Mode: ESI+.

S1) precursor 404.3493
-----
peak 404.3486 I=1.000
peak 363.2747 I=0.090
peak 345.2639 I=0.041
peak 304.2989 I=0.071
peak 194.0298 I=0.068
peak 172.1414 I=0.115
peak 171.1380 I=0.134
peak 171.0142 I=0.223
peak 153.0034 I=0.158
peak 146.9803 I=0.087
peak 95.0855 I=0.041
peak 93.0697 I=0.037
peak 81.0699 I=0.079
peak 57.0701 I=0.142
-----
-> Low-mass fragments fit 171.1380 C10H19O2+, 95.0855 C7H11+, 93.0697 C7H9+, 81.0699 C6H9+, 57.0701 C4H9+. tR 3.4 min.

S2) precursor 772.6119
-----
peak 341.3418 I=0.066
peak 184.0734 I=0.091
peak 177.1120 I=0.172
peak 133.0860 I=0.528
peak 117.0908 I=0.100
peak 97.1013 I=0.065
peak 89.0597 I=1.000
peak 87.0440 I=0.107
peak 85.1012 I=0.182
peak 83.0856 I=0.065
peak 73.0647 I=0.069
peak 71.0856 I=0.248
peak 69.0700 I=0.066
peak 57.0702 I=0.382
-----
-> Tentatively CCCCCCCCCCCCCCCCCCOCCOCCOCCOCCOCCOCCOCCOCCOCCOCCOCCO or a related isomer (C40H82O12, [M+NH4]+). Likely class: Organooxygen compounds. Confidence 0.58. tR 3.5 min.
Peaks:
- 57.0702: C4H9+
- 69.0700: C5H9+
- 71.0856: C5H11+
- 73.0647: C4H9O+
- 83.0856: C6H11+
- 85.1012: C6H13+
- 87.0440: C4H7O2+
- 89.0597: C4H9O2+
- 97.1013: C7H13+
- 117.0908: C6H13O2+
- 133.0860: C6H13O3+
- 177.1120: C8H17O4+
- 341.3418: C22H45O2+
Chance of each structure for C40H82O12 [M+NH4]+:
- CCCCCCCCCCCCCCCCCCOCCOCCOCCOCCOCCOCCOCCOCCOCCOCCOCCO, p=0.58
- none of these, p=0.42

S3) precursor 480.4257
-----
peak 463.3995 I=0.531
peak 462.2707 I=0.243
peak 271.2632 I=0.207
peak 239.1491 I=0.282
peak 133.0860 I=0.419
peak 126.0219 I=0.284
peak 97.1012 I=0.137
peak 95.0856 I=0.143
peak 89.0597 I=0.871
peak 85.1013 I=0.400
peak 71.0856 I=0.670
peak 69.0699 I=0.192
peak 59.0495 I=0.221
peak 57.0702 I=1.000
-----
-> Tentatively 2-[2-[2-[2-(2-hexadecoxyethoxy)ethoxy]ethoxy]ethoxy]ethanol, CCCCCCCCCCCCCCCCOCCOCCOCCOCCOCCO or a related isomer (C26H54O6, [M+NH4]+). Confidence 0.52. tR 3.4 min.
Peaks:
- 57.0702: C4H9+
- 59.0495: C3H7O+
- 69.0699: C5H9+
- 71.0856: C5H11+
- 85.1013: C6H13+
- 95.0856: C7H11+
- 97.1012: C7H13+
- 239.1491: C10H23O6+
- 463.3995: C26H55O6+
Chance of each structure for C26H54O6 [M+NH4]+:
- 2-[2-[2-[2-(2-hexadecoxyethoxy)ethoxy]ethoxy]ethoxy]ethanol, CCCCCCCCCCCCCCCCOCCOCCOCCOCCOCCO, p=0.43
- none of these, p=0.57

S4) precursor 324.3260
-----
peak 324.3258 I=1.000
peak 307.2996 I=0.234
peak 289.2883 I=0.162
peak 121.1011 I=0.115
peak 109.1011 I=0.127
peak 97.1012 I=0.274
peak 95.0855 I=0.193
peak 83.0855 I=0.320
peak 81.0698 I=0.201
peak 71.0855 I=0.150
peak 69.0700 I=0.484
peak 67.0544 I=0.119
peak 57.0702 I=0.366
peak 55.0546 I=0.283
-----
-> Likely the lipid FA 21:1 amide (C21H41NO, [M+H]+). Confidence 0.75. tR 3.5 min.
Peaks:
- 55.0546: C4H7+
- 57.0702: C4H9+
- 67.0544: C5H7+
- 69.0700: C5H9+
- 71.0855: C5H11+
- 81.0698: C6H9+
- 83.0855: C6H11+
- 95.0855: C7H11+
- 97.1012: C7H13+
- 109.1011: C8H13+
- 121.1011: C9H13+
- 289.2883: C21H37+
- 307.2996: C21H39O+
- 324.3258: C21H42NO+ (precursor)

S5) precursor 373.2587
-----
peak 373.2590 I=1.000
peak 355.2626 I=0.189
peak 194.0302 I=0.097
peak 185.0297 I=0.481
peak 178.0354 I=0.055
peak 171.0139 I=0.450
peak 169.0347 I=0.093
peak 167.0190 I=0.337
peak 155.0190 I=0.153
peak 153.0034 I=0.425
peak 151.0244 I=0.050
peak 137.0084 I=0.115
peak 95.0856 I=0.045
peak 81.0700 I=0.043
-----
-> Low-mass fragments fit 95.0856 C7H11+, 81.0700 C6H9+. tR 3.5 min.

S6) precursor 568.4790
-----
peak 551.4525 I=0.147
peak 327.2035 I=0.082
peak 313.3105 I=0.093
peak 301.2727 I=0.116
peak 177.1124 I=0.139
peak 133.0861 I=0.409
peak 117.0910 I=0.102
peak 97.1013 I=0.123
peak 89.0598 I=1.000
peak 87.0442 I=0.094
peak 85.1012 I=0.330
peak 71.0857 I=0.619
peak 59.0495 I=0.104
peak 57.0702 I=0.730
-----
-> Tentatively CCCCCCCCCCCCCCCCOCCOCCOCCOCCOCCOCCOCCO or a related isomer (C30H62O8, [M+NH4]+). Likely class: Organooxygen compounds. Confidence 0.65. tR 3.4 min.
Peaks:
- 57.0702: C4H9+
- 59.0495: C3H7O+
- 71.0857: C5H11+
- 85.1012: C6H13+
- 87.0442: C4H7O2+
- 97.1013: C7H13+
- 117.0910: C6H13O2+
- 551.4525: C30H63O8+
Chance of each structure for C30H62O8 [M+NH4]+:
- CCCCCCCCCCCCCCCCOCCOCCOCCOCCOCCOCCOCCO, p=0.65
- none of these, p=0.35

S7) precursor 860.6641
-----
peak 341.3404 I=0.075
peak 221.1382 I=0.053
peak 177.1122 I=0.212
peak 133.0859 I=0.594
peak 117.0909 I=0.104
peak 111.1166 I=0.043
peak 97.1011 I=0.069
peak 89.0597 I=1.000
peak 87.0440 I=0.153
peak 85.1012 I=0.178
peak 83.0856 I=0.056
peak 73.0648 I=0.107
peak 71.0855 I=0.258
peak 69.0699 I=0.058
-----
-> Tentatively CCCCCCCCCCCCCCCCCCOCCOCCOCCOCCOCCOCCOCCOCCOCCOCCOCCOCCOCCO or a related isomer (C44H90O14, [M+NH4]+). Likely class: Organooxygen compounds. Confidence 0.58. tR 3.5 min.
Peaks:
- 69.0699: C5H9+
- 71.0855: C5H11+
- 73.0648: C4H9O+
- 83.0856: C6H11+
- 85.1012: C6H13+
- 87.0440: C4H7O2+
- 89.0597: C4H9O2+
- 97.1011: C7H13+
- 111.1166: C8H15+
- 117.0909: C6H13O2+
- 133.0859: C6H13O3+
- 177.1122: C8H17O4+
- 221.1382: C10H21O5+
- 341.3404: C22H45O2+
Chance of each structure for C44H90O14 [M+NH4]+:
- CCCCCCCCCCCCCCCCCCOCCOCCOCCOCCOCCOCCOCCOCCOCCOCCOCCOCCOCCO, p=0.58
- none of these, p=0.42

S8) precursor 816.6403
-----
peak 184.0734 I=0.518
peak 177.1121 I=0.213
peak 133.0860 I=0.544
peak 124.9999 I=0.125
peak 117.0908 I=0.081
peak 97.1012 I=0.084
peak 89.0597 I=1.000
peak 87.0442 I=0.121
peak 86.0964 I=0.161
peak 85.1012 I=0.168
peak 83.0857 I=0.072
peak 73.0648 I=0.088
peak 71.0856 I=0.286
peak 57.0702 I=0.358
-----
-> Low-mass fragments fit 133.0860 C6H13O3+, 117.0908 C6H13O2+, 97.1012 C7H13+, 89.0597 C4H9O2+, 87.0442 C4H7O2+, 86.0964 C5H12N+, 85.1012 C6H13+, 83.0857 C6H11+, 73.0648 C4H9O+, 71.0856 C5H11+, 57.0702 C4H9+. tR 3.5 min.

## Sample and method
MS platform: Q Exactive
Run details: run type: blank; method: C8 reverse phase, positive mode, Q Exactive ddMS2
Title: Mice GIMap Small-Intestine Positive
